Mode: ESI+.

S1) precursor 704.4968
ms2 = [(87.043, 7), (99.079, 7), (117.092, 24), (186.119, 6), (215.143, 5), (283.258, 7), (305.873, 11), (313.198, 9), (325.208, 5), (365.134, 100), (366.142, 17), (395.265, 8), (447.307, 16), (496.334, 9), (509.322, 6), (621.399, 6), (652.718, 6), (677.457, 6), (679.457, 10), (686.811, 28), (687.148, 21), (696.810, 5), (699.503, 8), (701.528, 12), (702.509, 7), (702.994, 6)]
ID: By mass alone: 117.092 C6H13O2+, 87.043 C4H7O2+. Retention time: 10.4 min.

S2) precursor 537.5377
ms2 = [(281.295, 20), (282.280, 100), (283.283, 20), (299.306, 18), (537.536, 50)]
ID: [M+H]+ of C34H68N2O2; a weak lead is N-[2-(hexadecanoylamino)ethyl]hexadecanamide, CCCCCCCCCCCCCCCC(=O)NCCNC(=O)CCCCCCCCCCCCCCC or something close to it. Retention time: 10.4 min.
Peak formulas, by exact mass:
- 281.295: C18H37N2+
- 282.280: C18H36NO+
- 299.306: C18H39N2O+
- 537.536: C34H69N2O2+ (precursor)
Structure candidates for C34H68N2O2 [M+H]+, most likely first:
- N-[2-(hexadecanoylamino)ethyl]hexadecanamide, CCCCCCCCCCCCCCCC(=O)NCCNC(=O)CCCCCCCCCCCCCCC (0.66)
- none of these (0.34)

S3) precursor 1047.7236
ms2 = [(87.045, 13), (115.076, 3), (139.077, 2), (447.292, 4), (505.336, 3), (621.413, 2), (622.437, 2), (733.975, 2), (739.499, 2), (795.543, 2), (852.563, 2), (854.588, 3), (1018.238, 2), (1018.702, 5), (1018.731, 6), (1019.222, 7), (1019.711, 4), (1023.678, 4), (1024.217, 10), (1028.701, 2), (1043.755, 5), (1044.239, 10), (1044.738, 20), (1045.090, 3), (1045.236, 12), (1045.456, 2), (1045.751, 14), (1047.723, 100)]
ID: By mass alone: 115.076 C6H11O2+, 87.045 C4H7O2+. Retention time: 10.4 min.

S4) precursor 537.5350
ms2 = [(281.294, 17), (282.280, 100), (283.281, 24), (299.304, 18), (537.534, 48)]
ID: [M+H]+ of C34H68N2O2; a weak lead is N-[2-(hexadecanoylamino)ethyl]hexadecanamide, CCCCCCCCCCCCCCCC(=O)NCCNC(=O)CCCCCCCCCCCCCCC or something close to it. Class: Fatty Acyls. Retention time: 10.4 min.
Peak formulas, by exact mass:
- 281.294: C18H37N2+
- 282.280: C18H36NO+
- 299.304: C18H39N2O+
- 537.534: C34H69N2O2+ (precursor)
Structure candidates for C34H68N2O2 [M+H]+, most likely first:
- N-[2-(hexadecanoylamino)ethyl]hexadecanamide, CCCCCCCCCCCCCCCC(=O)NCCNC(=O)CCCCCCCCCCCCCCC (0.68)
- none of these (0.32)

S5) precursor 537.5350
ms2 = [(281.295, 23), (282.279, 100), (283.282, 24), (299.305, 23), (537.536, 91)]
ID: [M+H]+ of C34H68N2O2; a weak lead is N-[2-(hexadecanoylamino)ethyl]hexadecanamide, CCCCCCCCCCCCCCCC(=O)NCCNC(=O)CCCCCCCCCCCCCCC or something close to it. Class: Fatty Acyls. Retention time: 10.5 min.
Peak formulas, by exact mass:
- 281.295: C18H37N2+
- 282.279: C18H36NO+
- 299.305: C18H39N2O+
- 537.536: C34H69N2O2+ (precursor)
Structure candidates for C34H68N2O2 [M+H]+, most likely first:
- N-[2-(hexadecanoylamino)ethyl]hexadecanamide, CCCCCCCCCCCCCCCC(=O)NCCNC(=O)CCCCCCCCCCCCCCC (0.68)
- none of these (0.32)

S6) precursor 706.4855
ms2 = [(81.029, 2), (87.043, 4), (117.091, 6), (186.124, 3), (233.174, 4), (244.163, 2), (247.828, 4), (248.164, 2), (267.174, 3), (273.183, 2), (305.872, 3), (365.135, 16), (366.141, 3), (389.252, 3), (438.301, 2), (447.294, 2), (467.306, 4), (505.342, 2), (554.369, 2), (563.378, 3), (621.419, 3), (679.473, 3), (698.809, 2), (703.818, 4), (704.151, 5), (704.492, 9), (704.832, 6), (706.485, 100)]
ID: Neutral losses: HCN to 679.473. By mass alone: 117.091 C6H13O2+, 87.043 C4H7O2+. Retention time: 10.5 min.

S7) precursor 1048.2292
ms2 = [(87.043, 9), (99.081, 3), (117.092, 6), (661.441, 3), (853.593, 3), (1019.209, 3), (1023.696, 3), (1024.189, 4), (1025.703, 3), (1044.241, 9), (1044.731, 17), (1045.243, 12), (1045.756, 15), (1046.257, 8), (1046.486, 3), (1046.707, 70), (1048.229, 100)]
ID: By mass alone: 117.092 C6H13O2+, 87.043 C4H7O2+. Retention time: 10.5 min.

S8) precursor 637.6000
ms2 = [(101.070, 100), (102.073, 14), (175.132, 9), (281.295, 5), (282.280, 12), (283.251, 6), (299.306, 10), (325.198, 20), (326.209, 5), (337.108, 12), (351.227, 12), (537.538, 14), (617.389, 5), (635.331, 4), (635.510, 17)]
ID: Likely inorganic or metal-containing ion. This scan alone may not settle the call. Retention time: 10.5 min.

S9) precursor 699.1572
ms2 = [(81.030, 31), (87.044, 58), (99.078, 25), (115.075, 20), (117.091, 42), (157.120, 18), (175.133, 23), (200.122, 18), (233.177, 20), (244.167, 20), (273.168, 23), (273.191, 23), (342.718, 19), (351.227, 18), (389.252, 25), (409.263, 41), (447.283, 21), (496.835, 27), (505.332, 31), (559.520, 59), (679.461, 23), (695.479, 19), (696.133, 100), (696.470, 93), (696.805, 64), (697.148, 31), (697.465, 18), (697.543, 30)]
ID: By mass alone: 87.044 C4H7O2+. Retention time: 10.5 min.

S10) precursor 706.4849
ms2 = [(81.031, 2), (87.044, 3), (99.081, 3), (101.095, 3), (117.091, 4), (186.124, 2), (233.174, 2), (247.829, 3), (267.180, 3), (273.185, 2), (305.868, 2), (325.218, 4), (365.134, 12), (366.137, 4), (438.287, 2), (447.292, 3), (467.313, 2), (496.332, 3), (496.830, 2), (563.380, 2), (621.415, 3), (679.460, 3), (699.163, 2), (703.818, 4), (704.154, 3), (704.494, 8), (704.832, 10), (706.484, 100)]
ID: By mass alone: 99.081 C6H11O+, 87.044 C4H7O2+. Retention time: 10.5 min.

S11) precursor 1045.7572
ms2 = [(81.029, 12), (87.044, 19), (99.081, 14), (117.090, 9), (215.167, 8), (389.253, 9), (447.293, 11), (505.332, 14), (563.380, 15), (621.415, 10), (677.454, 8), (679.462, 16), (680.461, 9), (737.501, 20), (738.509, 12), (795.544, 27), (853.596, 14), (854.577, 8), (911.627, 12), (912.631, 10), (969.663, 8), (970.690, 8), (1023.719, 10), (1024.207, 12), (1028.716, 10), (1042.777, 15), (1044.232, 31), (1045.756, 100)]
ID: By mass alone: 99.081 C6H11O+, 87.044 C4H7O2+. Retention time: 10.5 min.

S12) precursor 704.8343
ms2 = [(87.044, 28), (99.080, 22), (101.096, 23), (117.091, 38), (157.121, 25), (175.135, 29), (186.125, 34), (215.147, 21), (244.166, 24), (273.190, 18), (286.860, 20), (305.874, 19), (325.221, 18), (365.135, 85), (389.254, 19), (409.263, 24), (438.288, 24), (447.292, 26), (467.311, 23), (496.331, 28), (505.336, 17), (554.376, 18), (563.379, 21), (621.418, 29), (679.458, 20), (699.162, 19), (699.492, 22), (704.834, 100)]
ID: By mass alone: 117.091 C6H13O2+, 99.080 C6H11O+, 87.044 C4H7O2+. Retention time: 10.5 min.

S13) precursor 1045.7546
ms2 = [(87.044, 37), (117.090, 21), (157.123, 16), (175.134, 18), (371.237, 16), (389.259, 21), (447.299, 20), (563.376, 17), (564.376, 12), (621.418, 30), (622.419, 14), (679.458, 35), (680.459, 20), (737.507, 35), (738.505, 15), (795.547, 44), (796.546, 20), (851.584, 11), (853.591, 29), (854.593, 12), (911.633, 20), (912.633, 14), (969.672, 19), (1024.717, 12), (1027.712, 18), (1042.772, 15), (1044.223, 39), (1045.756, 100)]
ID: By mass alone: 157.123 C9H17O2+, 87.044 C4H7O2+. Retention time: 10.5 min.

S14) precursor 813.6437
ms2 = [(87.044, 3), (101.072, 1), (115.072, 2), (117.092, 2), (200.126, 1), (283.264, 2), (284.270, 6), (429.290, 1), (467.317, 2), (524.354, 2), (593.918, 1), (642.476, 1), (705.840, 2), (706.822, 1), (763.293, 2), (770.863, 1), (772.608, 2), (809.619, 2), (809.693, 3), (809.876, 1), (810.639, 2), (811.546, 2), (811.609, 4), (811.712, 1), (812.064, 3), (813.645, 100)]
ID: By mass alone: 117.092 C6H13O2+, 101.072 C4H9N2O+, 87.044 C4H7O2+. Retention time: 10.6 min.

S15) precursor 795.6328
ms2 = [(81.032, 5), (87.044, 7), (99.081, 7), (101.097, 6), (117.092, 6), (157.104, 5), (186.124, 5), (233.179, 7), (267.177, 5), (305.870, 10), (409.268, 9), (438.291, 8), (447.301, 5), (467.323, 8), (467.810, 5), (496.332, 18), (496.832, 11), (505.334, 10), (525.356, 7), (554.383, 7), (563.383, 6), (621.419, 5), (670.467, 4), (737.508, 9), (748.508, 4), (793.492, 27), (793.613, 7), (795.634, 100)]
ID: By mass alone: 117.092 C6H13O2+, 99.081 C6H11O+, 87.044 C4H7O2+. Retention time: 10.6 min.

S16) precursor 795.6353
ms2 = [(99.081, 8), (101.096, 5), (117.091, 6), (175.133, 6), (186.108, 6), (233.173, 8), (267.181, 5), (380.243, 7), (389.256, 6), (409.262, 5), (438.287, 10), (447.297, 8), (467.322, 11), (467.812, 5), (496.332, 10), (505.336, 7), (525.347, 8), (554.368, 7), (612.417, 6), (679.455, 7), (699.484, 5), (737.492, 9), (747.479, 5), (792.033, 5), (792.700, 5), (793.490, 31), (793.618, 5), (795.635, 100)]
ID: By mass alone: 117.091 C6H13O2+, 99.081 C6H11O+. Retention time: 10.6 min.

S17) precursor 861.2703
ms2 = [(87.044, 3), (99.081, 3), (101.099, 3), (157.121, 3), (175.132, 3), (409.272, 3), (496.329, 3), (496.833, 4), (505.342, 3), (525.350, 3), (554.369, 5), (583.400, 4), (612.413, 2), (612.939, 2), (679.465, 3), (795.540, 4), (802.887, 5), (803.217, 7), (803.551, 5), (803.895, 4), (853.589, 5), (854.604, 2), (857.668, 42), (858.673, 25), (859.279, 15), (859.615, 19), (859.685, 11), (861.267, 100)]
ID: By mass alone: 99.081 C6H11O+, 87.044 C4H7O2+. Retention time: 10.6 min.

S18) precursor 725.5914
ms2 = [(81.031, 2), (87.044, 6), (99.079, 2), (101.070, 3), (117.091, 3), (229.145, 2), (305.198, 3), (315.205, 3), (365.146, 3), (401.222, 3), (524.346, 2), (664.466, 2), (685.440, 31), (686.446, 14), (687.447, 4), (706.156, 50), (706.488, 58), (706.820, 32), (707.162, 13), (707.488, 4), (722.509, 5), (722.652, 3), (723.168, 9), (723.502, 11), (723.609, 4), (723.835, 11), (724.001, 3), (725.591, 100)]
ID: By mass alone: 117.091 C6H13O2+, 101.070 C4H9N2O+, 87.044 C4H7O2+. Retention time: 10.6 min.

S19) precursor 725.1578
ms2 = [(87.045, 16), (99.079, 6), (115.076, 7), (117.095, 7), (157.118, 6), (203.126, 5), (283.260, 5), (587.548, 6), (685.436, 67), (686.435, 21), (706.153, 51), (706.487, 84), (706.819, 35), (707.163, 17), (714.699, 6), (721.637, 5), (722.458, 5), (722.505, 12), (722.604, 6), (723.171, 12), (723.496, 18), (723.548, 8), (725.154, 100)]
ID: By mass alone: 115.076 C6H11O2+, 87.045 C4H7O2+. Retention time: 10.7 min.

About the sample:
Sample origin: Homo sapiens
Mass spectrometer: maXis
Sample: material: feces
Title: Danone fermentation study
